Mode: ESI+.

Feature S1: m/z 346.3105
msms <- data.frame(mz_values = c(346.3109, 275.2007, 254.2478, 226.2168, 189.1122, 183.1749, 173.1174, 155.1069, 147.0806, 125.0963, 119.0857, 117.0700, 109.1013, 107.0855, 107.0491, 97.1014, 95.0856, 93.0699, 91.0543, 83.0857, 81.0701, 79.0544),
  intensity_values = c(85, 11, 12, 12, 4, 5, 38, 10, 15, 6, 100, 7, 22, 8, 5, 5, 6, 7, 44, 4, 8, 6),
  ann = c("C23H40NO+ (precursor)", NA, "C16H32NO+ (C7H8 lost)", "C14H28NO+", NA, "C12H23O+", NA, NA, "C10H11O+", "C8H13O+", "C9H11+", "C9H9+", "C8H13+", "C8H11+", "C7H7O+", "C7H13+", "C7H11+", "C7H9+", "C7H7+", NA, "C6H9+", "C6H7+"))
Interpretation: Ion formula probably C23H40NO+. (p = 0.69). Retention 9.7 min.

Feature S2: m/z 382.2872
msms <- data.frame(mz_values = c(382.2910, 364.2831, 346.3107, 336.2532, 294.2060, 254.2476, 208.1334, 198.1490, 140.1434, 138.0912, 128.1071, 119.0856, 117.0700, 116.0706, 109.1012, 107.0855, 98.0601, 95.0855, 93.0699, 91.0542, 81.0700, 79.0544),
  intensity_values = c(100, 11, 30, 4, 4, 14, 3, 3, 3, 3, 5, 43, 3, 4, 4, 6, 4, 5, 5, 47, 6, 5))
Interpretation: Neutral losses: HCl to 346.3107. Small ions: 140.1434 C9H18N+, 138.0912 C8H12NO+, 128.1071 C7H14NO+, 119.0856 C9H11+, 117.0700 C9H9+, 116.0706 C5H10NO2+, 109.1012 C8H13+, 107.0855 C8H11+, 98.0601 C5H8NO+, 95.0855 C7H11+, 93.0699 C7H9+, 91.0542 C7H7+, 81.0700 C6H9+, 79.0544 C6H7+. Commonly read as 91.0542 (benzyl or tropylium), though other structures fit. No confident formula. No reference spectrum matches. Retention 9.4 min.

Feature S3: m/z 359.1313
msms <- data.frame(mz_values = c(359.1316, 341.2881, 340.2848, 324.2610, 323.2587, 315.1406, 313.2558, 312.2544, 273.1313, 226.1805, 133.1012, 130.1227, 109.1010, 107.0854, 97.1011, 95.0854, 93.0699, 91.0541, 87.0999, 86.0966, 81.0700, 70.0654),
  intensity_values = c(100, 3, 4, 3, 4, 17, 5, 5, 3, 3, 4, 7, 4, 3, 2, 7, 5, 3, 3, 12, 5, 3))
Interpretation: Neutral losses: CO2 to 315.1406, C3H2O3 to 273.1313. Small ions: 133.1012 C10H13+, 130.1227 C7H16NO+, 109.1010 C8H13+, 107.0854 C8H11+, 97.1011 C7H13+, 95.0854 C7H11+, 93.0699 C7H9+, 91.0541 C7H7+, 86.0966 C5H12N+, 81.0700 C6H9+, 70.0654 C4H8N+. Commonly read as 91.0541 (benzyl or tropylium), 86.0966 (leucine or isoleucine immonium), 70.0654 (proline immonium), though other structures fit. No confident formula. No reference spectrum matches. Retention 9.4 min.

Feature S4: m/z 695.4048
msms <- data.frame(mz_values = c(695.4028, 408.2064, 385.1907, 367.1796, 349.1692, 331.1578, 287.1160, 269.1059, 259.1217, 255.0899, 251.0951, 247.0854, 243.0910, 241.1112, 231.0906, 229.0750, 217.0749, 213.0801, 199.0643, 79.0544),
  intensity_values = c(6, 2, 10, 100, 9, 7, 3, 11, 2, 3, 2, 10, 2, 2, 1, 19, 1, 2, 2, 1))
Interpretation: Ranked ion formulas (unconfirmed): C39H61NaO7P+ (100% of fragment height). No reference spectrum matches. Retention 9.7 min.

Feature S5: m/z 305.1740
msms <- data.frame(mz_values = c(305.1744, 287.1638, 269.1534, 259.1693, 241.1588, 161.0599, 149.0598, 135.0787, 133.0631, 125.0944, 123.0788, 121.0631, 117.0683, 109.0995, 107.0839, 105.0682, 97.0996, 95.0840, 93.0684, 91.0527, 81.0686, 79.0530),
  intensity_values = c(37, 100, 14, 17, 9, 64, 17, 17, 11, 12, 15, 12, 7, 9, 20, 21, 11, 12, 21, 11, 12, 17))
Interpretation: Neutral losses: H2O to 287.1638, 2 H2O to 269.1534, CH2O2 to 259.1693. Ranked ion formulas (unconfirmed): C18H25O4+ (39% of fragment height). If right, neutral C18H24O4, [M+H]+. If C18H25O4+: assigned ions: 287.1638 C18H23O3+, 269.1534 C18H21O2+, 259.1693 C17H23O2+, 241.1588 C17H21O+, 161.0599 C10H9O2+, 149.0598 C9H9O2+. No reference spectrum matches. Retention 9.6 min.

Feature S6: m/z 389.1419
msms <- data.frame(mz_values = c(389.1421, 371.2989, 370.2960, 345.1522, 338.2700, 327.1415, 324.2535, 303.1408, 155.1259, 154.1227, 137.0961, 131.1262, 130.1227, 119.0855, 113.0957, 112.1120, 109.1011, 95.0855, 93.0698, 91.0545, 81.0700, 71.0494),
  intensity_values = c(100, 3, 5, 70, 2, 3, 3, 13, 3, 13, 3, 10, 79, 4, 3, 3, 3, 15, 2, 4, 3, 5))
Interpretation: C15H26NaO10+; most likely C15H26O10 as [M+Na]+. No structure assigned. Retention 9.3 min.

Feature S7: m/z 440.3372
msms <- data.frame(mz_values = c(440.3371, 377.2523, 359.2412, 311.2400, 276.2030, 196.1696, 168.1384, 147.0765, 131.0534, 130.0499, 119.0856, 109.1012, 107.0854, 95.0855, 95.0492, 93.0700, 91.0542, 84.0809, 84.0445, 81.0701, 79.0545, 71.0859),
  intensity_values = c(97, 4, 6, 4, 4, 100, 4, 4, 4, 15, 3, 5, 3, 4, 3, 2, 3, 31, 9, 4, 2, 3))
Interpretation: Ranked ion formulas (unconfirmed): C25H46NO5+ (77% of fragment height). If C25H46NO5+: fragment formulas: 196.1696 C12H22NO+, 168.1384 C10H18NO+, 109.1012 C8H13+. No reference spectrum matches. Retention 9.5 min.

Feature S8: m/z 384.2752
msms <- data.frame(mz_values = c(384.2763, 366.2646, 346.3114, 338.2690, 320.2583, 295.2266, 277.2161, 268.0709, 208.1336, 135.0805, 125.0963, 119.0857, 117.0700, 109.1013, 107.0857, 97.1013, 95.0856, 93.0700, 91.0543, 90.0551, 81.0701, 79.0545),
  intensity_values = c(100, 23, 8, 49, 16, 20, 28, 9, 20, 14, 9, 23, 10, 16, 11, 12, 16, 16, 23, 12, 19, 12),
  ann = c("C21H38NO5+ (precursor)", "C21H36NO4+ (H2O lost)", NA, "C20H36NO3+ (CH2O2 lost)", "C20H34NO2+ (CH2O2 + H2O lost)", "C18H31O3+ (C3H7NO2 lost)", "C18H29O2+", NA, "C12H18NO2+", "C9H11O+", "C8H13O+", "C9H11+", "C9H9+", "C8H13+", "C8H11+", "C7H13+", "C7H11+", "C7H9+", "C7H7+", "C3H8NO2+", "C6H9+", "C6H7+"))
Interpretation: C21H38NO5+; most likely C21H37NO5 as [M+H]+. No structure assigned. (p = 0.81). Retention 9.7 min.
Chance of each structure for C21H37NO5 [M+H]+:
CCCCCCCCC(=O)C(=O)CCCCCCCC(=O)NC(C)C(=O)O (in silico): 0.18
something else: 0.82

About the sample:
Source: Solanum lycopersicum
Mass spectrometer: Q Exactive
Study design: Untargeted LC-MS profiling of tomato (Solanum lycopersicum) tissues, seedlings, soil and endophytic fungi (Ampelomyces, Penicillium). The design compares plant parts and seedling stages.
Material: Seedling
Method: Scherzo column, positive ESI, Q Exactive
Extract: methanol-water (1:1)
Time: 24h
Title: Tomato Endophyte Positive Mode
Keywords: Tomato, Endophyte
MassIVE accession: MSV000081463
